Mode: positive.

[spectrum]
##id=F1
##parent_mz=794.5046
mz: 57.0343 ab: 10 label: C3H5O+
mz: 67.0551 ab: 60 label: C5H7+
mz: 69.0343 ab: 10 label: C4H5O+
mz: 69.0707 ab: 29 label: C5H9+
mz: 79.0549 ab: 62 label: C6H7+
mz: 81.0342 ab: 7 label: C5H5O+
mz: 81.0706 ab: 50 label: C6H9+
mz: 83.0862 ab: 13 label: C6H11+
mz: 91.0548 ab: 33 label: C7H7+
mz: 93.0704 ab: 57 label: C7H9+
mz: 95.0497 ab: 11 label: C6H7O+
mz: 95.0861 ab: 31 label: C7H11+
mz: 97.0288 ab: 10 label: C5H5O2+
mz: 97.1017 ab: 14 label: C7H13+
mz: 105.0704 ab: 23 label: C8H9+
mz: 107.0860 ab: 25 label: C8H11+
mz: 109.1016 ab: 16 label: C8H13+
mz: 117.0701 ab: 10 label: C9H9+
mz: 119.0858 ab: 17 label: C9H11+
mz: 121.1015 ab: 24 label: C9H13+
mz: 125.0963 ab: 9 label: C8H13O+
mz: 131.0856 ab: 12 label: C10H11+
mz: 133.1015 ab: 11 label: C10H13+
mz: 135.1172 ab: 12 label: C10H15+
mz: 145.1011 ab: 10 label: C11H13+
mz: 147.1168 ab: 6 label: C11H15+
mz: 149.1329 ab: 6 label: C11H17+
mz: 159.1170 ab: 8 label: C12H15+
mz: 215.1794 ab: 10 label: C16H23+
mz: 223.1326 ab: 19 label: C13H19O3+
mz: 233.1899 ab: 9 label: C16H25O+
mz: 273.1849 ab: 11 label: C18H25O2+
mz: 291.1955 ab: 100 label: C18H27O3+
mz: 307.2267 ab: 94 label: C19H31O3+
mz: 365.2324 ab: 50 label: C21H33O5+
mz: 597.4151 ab: 80 label: C37H57O6+
-> C43H72NO12+; most likely C43H68O12 as [M+NH4]+. No structure assigned. CE 27.5.

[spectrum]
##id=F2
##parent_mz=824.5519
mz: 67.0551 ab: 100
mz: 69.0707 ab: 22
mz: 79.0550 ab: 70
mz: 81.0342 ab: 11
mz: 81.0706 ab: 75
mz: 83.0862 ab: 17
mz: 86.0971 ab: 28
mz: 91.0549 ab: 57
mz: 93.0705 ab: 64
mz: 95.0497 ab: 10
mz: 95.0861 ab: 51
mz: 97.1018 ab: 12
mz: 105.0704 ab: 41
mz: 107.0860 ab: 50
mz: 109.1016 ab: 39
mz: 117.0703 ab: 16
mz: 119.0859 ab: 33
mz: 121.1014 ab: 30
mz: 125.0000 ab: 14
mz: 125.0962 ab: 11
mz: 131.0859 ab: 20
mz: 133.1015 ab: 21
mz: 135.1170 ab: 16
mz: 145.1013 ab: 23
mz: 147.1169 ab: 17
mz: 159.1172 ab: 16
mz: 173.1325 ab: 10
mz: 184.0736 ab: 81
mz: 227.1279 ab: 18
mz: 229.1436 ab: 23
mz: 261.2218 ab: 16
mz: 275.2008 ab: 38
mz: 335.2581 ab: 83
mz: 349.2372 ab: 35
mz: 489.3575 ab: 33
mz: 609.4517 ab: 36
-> By mass alone: 173.1325 C13H17+, 159.1172 C12H15+, 147.1169 C11H15+, 145.1013 C11H13+, 135.1170 C10H15+, 133.1015 C10H13+, 131.0859 C10H11+, 125.0962 C8H13O+, 121.1014 C9H13+, 119.0859 C9H11+, 117.0703 C9H9+, 109.1016 C8H13+, 107.0860 C8H11+, 105.0704 C8H9+, 97.1018 C7H13+, 95.0861 C7H11+, 95.0497 C6H7O+, 93.0705 C7H9+, 91.0549 C7H7+, 86.0971 C5H12N+, 83.0862 C6H11+, 81.0706 C6H9+, 81.0342 C5H5O+, 79.0550 C6H7+. Commonly read as 91.0549 (benzyl or tropylium), though other structures fit. No formula scored well. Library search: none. CE 27.5.

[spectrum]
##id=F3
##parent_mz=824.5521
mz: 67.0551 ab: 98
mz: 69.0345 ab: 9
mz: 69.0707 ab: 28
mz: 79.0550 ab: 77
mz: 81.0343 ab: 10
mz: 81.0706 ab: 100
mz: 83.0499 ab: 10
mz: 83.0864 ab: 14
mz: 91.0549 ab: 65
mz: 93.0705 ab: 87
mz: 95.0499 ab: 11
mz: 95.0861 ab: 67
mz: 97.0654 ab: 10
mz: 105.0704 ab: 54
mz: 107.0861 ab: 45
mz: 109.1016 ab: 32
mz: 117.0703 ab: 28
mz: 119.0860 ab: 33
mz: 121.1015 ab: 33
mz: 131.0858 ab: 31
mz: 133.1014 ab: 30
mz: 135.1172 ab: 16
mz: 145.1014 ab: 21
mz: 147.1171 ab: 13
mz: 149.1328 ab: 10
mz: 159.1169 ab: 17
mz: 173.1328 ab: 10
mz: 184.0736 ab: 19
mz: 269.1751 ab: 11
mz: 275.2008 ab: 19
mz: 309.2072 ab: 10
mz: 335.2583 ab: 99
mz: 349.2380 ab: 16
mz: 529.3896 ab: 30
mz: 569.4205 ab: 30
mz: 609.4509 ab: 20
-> By mass alone: 173.1328 C13H17+, 159.1169 C12H15+, 149.1328 C11H17+, 147.1171 C11H15+, 145.1014 C11H13+, 135.1172 C10H15+, 133.1014 C10H13+, 131.0858 C10H11+, 121.1015 C9H13+, 119.0860 C9H11+, 117.0703 C9H9+, 109.1016 C8H13+, 107.0861 C8H11+, 105.0704 C8H9+, 97.0654 C6H9O+, 95.0861 C7H11+, 95.0499 C6H7O+, 93.0705 C7H9+, 91.0549 C7H7+, 83.0499 C5H7O+, 81.0706 C6H9+, 81.0343 C5H5O+, 79.0550 C6H7+. Commonly read as 91.0549 (benzyl or tropylium), though other structures fit. No formula scored well. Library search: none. CE 27.5.

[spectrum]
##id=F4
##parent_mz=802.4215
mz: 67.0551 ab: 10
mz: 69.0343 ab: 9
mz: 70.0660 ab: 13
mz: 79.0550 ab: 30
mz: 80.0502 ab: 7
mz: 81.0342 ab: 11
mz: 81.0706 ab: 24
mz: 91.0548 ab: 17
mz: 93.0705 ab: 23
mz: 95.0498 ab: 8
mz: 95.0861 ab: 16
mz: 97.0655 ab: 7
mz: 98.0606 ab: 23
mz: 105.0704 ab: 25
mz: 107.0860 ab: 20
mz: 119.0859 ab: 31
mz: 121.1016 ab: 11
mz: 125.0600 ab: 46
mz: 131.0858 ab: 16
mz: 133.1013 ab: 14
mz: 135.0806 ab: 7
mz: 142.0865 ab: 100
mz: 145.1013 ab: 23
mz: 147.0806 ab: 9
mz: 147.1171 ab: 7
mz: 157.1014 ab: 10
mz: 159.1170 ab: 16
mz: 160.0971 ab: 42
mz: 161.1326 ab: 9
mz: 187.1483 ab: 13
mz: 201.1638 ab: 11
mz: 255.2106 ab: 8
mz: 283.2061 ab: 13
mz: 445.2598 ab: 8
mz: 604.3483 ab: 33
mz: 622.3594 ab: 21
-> Mass differences fit C6H12O6 to 622.3594. By mass alone: 161.1326 C12H17+, 160.0971 C7H14NO3+, 159.1170 C12H15+, 157.1014 C12H13+, 147.1171 C11H15+, 145.1013 C11H13+, 142.0865 C7H12NO2+, 135.0806 C9H11O+, 133.1013 C10H13+, 131.0858 C10H11+, 125.0600 C7H9O2+, 121.1016 C9H13+, 119.0859 C9H11+, 107.0860 C8H11+, 105.0704 C8H9+, 98.0606 C5H8NO+, 97.0655 C6H9O+, 95.0861 C7H11+, 95.0498 C6H7O+, 93.0705 C7H9+, 91.0548 C7H7+, 81.0706 C6H9+, 81.0342 C5H5O+, 80.0502 C5H6N+, 79.0550 C6H7+. Commonly read as 91.0548 (benzyl or tropylium), though other structures fit. No formula scored well. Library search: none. CE 27.5.

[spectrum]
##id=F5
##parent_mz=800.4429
mz: 67.0551 ab: 7 label: C5H7+
mz: 70.0660 ab: 8 label: C4H8N+
mz: 79.0549 ab: 8 label: C6H7+
mz: 81.0706 ab: 15 label: C6H9+
mz: 82.0658 ab: 32 label: C5H8N+
mz: 91.0549 ab: 7 label: C7H7+
mz: 93.0705 ab: 13 label: C7H9+
mz: 95.0861 ab: 10 label: C7H11+
mz: 105.0704 ab: 8 label: C8H9+
mz: 107.0860 ab: 13 label: C8H11+
mz: 109.0288 ab: 4 label: C6H5O2+
mz: 109.1016 ab: 7 label: C8H13+
mz: 119.0859 ab: 7 label: C9H11+
mz: 121.1015 ab: 6 label: C9H13+
mz: 128.0708 ab: 100 label: C6H10NO2+
mz: 142.0863 ab: 6 label: C7H12NO2+
mz: 188.0919 ab: 8 label: C8H14NO4+
mz: 314.1231 ab: 5
mz: 332.1342 ab: 19 label: C14H22NO8+
mz: 350.1447 ab: 43 label: C14H24NO9+
mz: 620.3802 ab: 17 label: C34H54NO9+
-> C40H66NO15+; most likely C40H65NO15 as [M+H]+. No structure assigned. CE 27.5.

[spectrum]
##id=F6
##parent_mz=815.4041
mz: 70.0660 ab: 4
mz: 81.0707 ab: 2 label: C6H9+
mz: 201.0377 ab: 3 label: C6H10NaO6+
mz: 305.0850 ab: 4 label: C10H18NaO9+
mz: 347.0954 ab: 4 label: C12H20NaO10+
mz: 363.0900 ab: 45 label: C12H20NaO11+
mz: 365.1059 ab: 25 label: C12H22NaO11+
mz: 475.3046 ab: 4 label: C26H44NaO6+
mz: 635.3394 ab: 4
mz: 637.3566 ab: 12 label: C32H54NaO11+
mz: 815.4036 ab: 100 label: precursor
-> [M+Na]+ of C38H64O17; probably Lyciumoside II, C=CC(C)(CCC=C(C)CCC=C(C)CCC=C(C)COC1OC(CO)C(O)C(O)C1OC1OC(CO)C(O)C(O)C1O)OC1OC(CO)C(O)C(O)C1O or a near isomer. Class: Prenol lipids. CE 27.5.

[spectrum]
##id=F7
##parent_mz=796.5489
mz: 60.0817 ab: 6 label: C3H10N+
mz: 71.0738 ab: 4
mz: 86.0971 ab: 33 label: C5H12N+
mz: 98.9847 ab: 5 label: H4O4P+
mz: 125.0001 ab: 23 label: C2H6O4P+
mz: 184.0735 ab: 100 label: C5H15NO4P+
-> C44H79NO9P+; most likely C44H78NO9P as [M+H]+. No structure assigned. Class: Glycerophospholipids. CE 27.5.

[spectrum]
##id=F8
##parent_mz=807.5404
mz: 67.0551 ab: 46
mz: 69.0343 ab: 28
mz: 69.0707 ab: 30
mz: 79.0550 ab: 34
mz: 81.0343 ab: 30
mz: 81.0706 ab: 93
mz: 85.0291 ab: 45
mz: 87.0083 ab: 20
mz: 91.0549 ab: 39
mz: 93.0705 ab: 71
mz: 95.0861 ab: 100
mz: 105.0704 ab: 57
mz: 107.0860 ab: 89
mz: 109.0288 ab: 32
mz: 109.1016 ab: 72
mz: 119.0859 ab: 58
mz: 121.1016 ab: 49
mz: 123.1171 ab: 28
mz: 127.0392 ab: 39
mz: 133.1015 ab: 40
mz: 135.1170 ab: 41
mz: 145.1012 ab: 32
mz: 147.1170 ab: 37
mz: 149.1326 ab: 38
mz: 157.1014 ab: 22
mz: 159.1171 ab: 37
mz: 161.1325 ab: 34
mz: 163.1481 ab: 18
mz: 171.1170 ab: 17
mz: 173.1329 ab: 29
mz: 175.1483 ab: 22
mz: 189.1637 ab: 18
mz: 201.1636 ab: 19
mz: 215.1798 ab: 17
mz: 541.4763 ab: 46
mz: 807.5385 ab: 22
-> By mass alone: 173.1329 C13H17+, 171.1170 C13H15+, 163.1481 C12H19+, 161.1325 C12H17+, 159.1171 C12H15+, 157.1014 C12H13+, 149.1326 C11H17+, 147.1170 C11H15+, 145.1012 C11H13+, 135.1170 C10H15+, 133.1015 C10H13+, 127.0392 C6H7O3+, 123.1171 C9H15+, 121.1016 C9H13+, 119.0859 C9H11+, 109.1016 C8H13+, 109.0288 C6H5O2+, 107.0860 C8H11+, 105.0704 C8H9+, 95.0861 C7H11+, 93.0705 C7H9+, 91.0549 C7H7+, 87.0083 C3H3O3+, 85.0291 C4H5O2+, 81.0706 C6H9+, 81.0343 C5H5O+, 79.0550 C6H7+, 69.0707 C5H9+. Commonly read as 91.0549 (benzyl or tropylium), though other structures fit. No formula scored well. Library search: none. CE 27.5.

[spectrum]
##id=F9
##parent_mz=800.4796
mz: 57.0344 ab: 9 label: C3H5O+
mz: 61.0293 ab: 9 label: C2H5O2+
mz: 67.0551 ab: 29 label: C5H7+
mz: 69.0343 ab: 15 label: C4H5O+
mz: 70.0660 ab: 12 label: C4H8N+
mz: 79.0550 ab: 36 label: C6H7+
mz: 81.0342 ab: 19 label: C5H5O+
mz: 81.0706 ab: 28 label: C6H9+
mz: 84.0451 ab: 10 label: C4H6NO+
mz: 85.0291 ab: 8 label: C4H5O2+
mz: 86.0607 ab: 46 label: C4H8NO+
mz: 87.0447 ab: 25 label: C4H7O2+
mz: 91.0549 ab: 19 label: C7H7+
mz: 93.0705 ab: 34 label: C7H9+
mz: 95.0498 ab: 7 label: C6H7O+
mz: 95.0861 ab: 19 label: C7H11+
mz: 98.0606 ab: 30 label: C5H8NO+
mz: 104.0712 ab: 30 label: C4H10NO2+
mz: 105.0703 ab: 13 label: C8H9+
mz: 107.0860 ab: 12 label: C8H11+
mz: 112.0761 ab: 17 label: C6H10NO+
mz: 119.0858 ab: 8 label: C9H11+
mz: 121.1015 ab: 18 label: C9H13+
mz: 131.0858 ab: 8 label: C10H11+
mz: 135.1171 ab: 7 label: C10H15+
mz: 149.0962 ab: 29 label: C10H13O+
mz: 158.0816 ab: 8 label: C7H12NO3+
mz: 193.1227 ab: 9 label: C12H17O2+
mz: 252.1599 ab: 9 label: C14H22NO3+
mz: 267.1592 ab: 23 label: C15H23O4+
mz: 278.1754 ab: 12 label: C16H24NO3+
mz: 307.2270 ab: 30 label: C19H31O3+
mz: 499.3414 ab: 10
mz: 594.4007 ab: 30 label: C33H56NO8+
mz: 620.4158 ab: 100 label: C35H58NO8+
mz: 782.4683 ab: 54 label: C41H68NO13+ loss of H2O
-> C41H70NO14+; most likely C41H69NO14 as [M+H]+. No structure assigned. CE 27.5.

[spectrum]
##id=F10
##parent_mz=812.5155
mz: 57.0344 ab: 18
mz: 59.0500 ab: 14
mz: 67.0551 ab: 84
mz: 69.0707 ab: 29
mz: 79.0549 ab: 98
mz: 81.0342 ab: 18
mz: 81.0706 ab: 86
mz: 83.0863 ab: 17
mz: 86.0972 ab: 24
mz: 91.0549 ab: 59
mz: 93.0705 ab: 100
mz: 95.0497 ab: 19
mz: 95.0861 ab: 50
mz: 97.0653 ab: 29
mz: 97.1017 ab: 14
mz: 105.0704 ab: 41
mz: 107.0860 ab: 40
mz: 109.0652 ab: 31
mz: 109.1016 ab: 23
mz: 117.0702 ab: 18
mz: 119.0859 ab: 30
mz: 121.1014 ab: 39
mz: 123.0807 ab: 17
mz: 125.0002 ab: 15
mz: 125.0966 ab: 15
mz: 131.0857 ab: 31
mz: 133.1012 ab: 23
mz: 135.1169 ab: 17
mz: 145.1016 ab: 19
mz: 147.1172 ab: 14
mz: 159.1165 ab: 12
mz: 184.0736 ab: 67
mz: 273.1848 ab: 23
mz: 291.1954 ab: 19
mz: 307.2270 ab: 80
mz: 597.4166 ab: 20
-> By mass alone: 147.1172 C11H15+, 145.1016 C11H13+, 135.1169 C10H15+, 133.1012 C10H13+, 131.0857 C10H11+, 125.0966 C8H13O+, 123.0807 C8H11O+, 121.1014 C9H13+, 119.0859 C9H11+, 117.0702 C9H9+, 109.1016 C8H13+, 109.0652 C7H9O+, 107.0860 C8H11+, 105.0704 C8H9+, 97.1017 C7H13+, 97.0653 C6H9O+, 95.0861 C7H11+, 95.0497 C6H7O+, 93.0705 C7H9+, 91.0549 C7H7+, 86.0972 C5H12N+, 83.0863 C6H11+, 81.0706 C6H9+, 81.0342 C5H5O+, 79.0549 C6H7+. Commonly read as 91.0549 (benzyl or tropylium), though other structures fit. No formula scored well. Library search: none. CE 27.5.

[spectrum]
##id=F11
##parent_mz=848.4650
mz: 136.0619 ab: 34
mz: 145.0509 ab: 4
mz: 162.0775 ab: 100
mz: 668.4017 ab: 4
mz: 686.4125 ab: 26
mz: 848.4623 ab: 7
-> Mass differences fit C6H10O5 to 686.4125. By mass alone: 162.0775 C7H8N5+, 136.0619 C5H6N5+. Commonly read as 136.0619 (protonated adenine), though other structures fit. No formula scored well. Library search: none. CE 27.5.

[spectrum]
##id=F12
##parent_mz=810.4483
mz: 61.0293 ab: 9 label: C2H5O2+
mz: 67.0551 ab: 20 label: C5H7+
mz: 69.0344 ab: 17 label: C4H5O+
mz: 69.0707 ab: 10 label: C5H9+
mz: 79.0550 ab: 17 label: C6H7+
mz: 81.0706 ab: 52 label: C6H9+
mz: 85.0291 ab: 100 label: C4H5O2+
mz: 91.0548 ab: 17 label: C7H7+
mz: 93.0705 ab: 35 label: C7H9+
mz: 95.0861 ab: 44 label: C7H11+
mz: 97.0290 ab: 25 label: C5H5O2+
mz: 105.0704 ab: 31 label: C8H9+
mz: 107.0860 ab: 45 label: C8H11+
mz: 109.0289 ab: 9 label: C6H5O2+
mz: 109.1017 ab: 34 label: C8H13+
mz: 119.0859 ab: 40 label: C9H11+
mz: 121.1015 ab: 33 label: C9H13+
mz: 123.1171 ab: 13 label: C9H15+
mz: 127.0393 ab: 28 label: C6H7O3+
mz: 131.0857 ab: 8 label: C10H11+
mz: 133.1014 ab: 19 label: C10H13+
mz: 135.1169 ab: 15 label: C10H15+
mz: 145.0497 ab: 49 label: C6H9O4+
mz: 145.1014 ab: 12 label: C11H13+
mz: 147.1169 ab: 19 label: C11H15+
mz: 149.1327 ab: 19 label: C11H17+
mz: 159.1171 ab: 19 label: C12H15+
mz: 161.1326 ab: 19 label: C12H17+
mz: 163.0602 ab: 32 label: C6H11O5+
mz: 163.1485 ab: 16 label: C12H19+
mz: 175.1485 ab: 12 label: C13H19+
mz: 177.1638 ab: 8 label: C13H21+
mz: 201.1641 ab: 10 label: C15H21+
mz: 215.1798 ab: 18 label: C16H23+
mz: 271.2422 ab: 31 label: C20H31+
mz: 325.1131 ab: 9 label: C12H21O10+
-> [M+NH4]+ of C38H64O17; probably Lyciumoside II, C=CC(C)(CCC=C(C)CCC=C(C)CCC=C(C)COC1OC(CO)C(O)C(O)C1OC1OC(CO)C(O)C(O)C1O)OC1OC(CO)C(O)C(O)C1O or a near isomer. CE 27.5.

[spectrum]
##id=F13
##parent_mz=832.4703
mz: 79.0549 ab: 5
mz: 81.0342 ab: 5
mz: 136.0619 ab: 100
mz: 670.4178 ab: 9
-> By mass alone: 136.0619 C5H6N5+, 81.0342 C5H5O+. Commonly read as 136.0619 (protonated adenine), though other structures fit. No formula scored well. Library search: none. CE 27.5.

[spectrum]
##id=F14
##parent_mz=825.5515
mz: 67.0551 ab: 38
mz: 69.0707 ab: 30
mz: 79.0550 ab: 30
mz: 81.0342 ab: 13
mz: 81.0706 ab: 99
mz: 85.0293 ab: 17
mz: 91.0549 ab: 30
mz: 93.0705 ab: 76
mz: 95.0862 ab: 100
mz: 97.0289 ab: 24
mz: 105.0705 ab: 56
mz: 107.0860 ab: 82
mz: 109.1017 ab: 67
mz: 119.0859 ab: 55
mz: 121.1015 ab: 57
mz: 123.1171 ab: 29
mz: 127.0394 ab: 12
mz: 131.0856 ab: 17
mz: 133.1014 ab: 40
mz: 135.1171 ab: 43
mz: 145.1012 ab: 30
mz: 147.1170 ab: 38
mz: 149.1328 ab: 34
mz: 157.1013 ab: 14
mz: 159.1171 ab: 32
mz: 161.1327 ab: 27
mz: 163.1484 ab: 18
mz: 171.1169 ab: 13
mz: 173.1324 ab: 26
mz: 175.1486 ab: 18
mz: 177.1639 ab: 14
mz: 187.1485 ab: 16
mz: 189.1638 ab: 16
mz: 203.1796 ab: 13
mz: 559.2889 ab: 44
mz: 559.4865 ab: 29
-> By mass alone: 173.1324 C13H17+, 171.1169 C13H15+, 163.1484 C12H19+, 161.1327 C12H17+, 159.1171 C12H15+, 157.1013 C12H13+, 149.1328 C11H17+, 147.1170 C11H15+, 145.1012 C11H13+, 135.1171 C10H15+, 133.1014 C10H13+, 131.0856 C10H11+, 127.0394 C6H7O3+, 123.1171 C9H15+, 121.1015 C9H13+, 119.0859 C9H11+, 109.1017 C8H13+, 107.0860 C8H11+, 105.0705 C8H9+, 97.0289 C5H5O2+, 95.0862 C7H11+, 93.0705 C7H9+, 91.0549 C7H7+, 81.0706 C6H9+, 81.0342 C5H5O+, 79.0550 C6H7+. Commonly read as 91.0549 (benzyl or tropylium), though other structures fit. No formula scored well. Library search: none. CE 27.5.

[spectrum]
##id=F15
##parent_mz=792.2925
mz: 71.0500 ab: 6 label: C4H7O+
mz: 85.0292 ab: 9 label: C4H5O2+
mz: 91.0549 ab: 11 label: C7H7+
mz: 112.0397 ab: 5
mz: 119.0496 ab: 23 label: C8H7O+
mz: 140.0708 ab: 8
mz: 147.0442 ab: 100 label: C9H7O2+
mz: 158.0814 ab: 6 label: C7H12NO3+
mz: 176.0919 ab: 12 label: C7H14NO4+
mz: 484.1820 ab: 5 label: C22H30NO11+
-> Tentative composition C34H50NO20+. CE 27.5.

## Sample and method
Species named by the depositors: Lycium chinense
Acquired on: Q Exactive
Project: Reference metabolome of Lycium chinense, several tissues, redundant spectra removed
